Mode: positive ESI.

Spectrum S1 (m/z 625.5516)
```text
115.087(100) (C5H11N2O+)
351.298(47) (C21H39N2O2+)
369.310(41) (C21H41N2O3+)
625.549(36) (C37H73N2O5+ precursor)
237.218(23)
133.095(22)
372.331(22)
116.091(19)
352.292(16)
305.295(15) (C20H37N2+)
387.320(15) (C21H43N2O4+)
370.311(14)
283.261(13) (C18H35O2+)
622.014(13)
245.112(11) (C10H17N2O5+)
353.293(11)
390.323(11) (C21H44NO5+)
352.234(11)
```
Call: Tentative composition C37H73N2O5+. It comes off at 8.8 min.
Candidates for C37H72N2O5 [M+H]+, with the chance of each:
CCCCCCCCCCCCCCCC(=O)OC(CCCCCCCCCCCCC)CC(=O)NC(CCCN)C(=O)O: 19%
CCCCCCCCCCCCCCCC(=O)OC(CCCCCCCC)CCCCCCC(=O)NC(CCCN)C(=O)O: 12%
CCCCCCCCCCCCCCCC(=O)OC(CCCCCCCCCCCCCC)C(=O)NC(CCCN)C(=O)O: 3%
not listed: 66%

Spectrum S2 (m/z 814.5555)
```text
184.074(100)
185.075(12)
669.335(10)
577.516(9) (C37H69O4+)
811.540(9)
86.099(8)
515.138(8)
176.066(7)
80.971(7)
444.348(7) (C28H46NO3+)
282.819(7)
466.140(7)
781.675(7)
358.195(7)
685.430(7)
164.135(7)
541.122(7)
576.518(7) (C33H70NO6+)
```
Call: Tentative composition C44H81NO10P+. It comes off at 9.2 min.

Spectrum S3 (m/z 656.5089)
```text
467.370(100) (C28H51O5+)
383.242(78) (C21H35O6+)
109.102(47) (C8H13+)
405.224(35)
468.379(28)
489.353(26)
384.245(22)
155.106(18) (C9H15O2+)
239.237(16) (C16H31O+)
174.123(9)
490.351(8)
119.085(8) (C9H11+)
257.141(7)
497.913(7)
289.132(7)
109.060(7)
116.069(6)
397.313(6)
```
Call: Tentative composition C37H70NO8+. It comes off at 10.6 min.
Candidates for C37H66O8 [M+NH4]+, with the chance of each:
Bullatalicin, CCCCCCCCCCC(O)C1CCC(C(O)CCC(O)C2CCC(CCCCCCCC(O)CC3=CC(C)OC3=O)O2)O1: 7%
CCCCCCCCCCC(O)C1CCC(C2CCC(C(O)CCC(O)CCCCCCCC(O)CC3=CC(C)OC3=O)O2)O1: 4%
Mucocin, CCCCCCCCCCC1OC(C(O)CCC(O)C2CCC(CCCCCCCC(O)CC3=CC(C)OC3=O)O2)CCC1O: 3%
not listed: 86%

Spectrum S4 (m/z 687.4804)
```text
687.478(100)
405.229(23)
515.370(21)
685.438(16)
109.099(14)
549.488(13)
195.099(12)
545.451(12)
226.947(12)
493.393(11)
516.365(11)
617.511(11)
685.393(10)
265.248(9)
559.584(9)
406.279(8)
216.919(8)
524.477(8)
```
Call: Tentative composition C39H68NaO8+. It comes off at 10.6 min.

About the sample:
Study organism: Homo sapiens
Mass spectrometer: maXis
Preparation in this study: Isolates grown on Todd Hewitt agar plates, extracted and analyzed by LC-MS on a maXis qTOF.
Medium: Todd Hewitt agar
Material: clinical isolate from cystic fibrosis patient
Dataset: CF Strains Todd Hewitt Agar
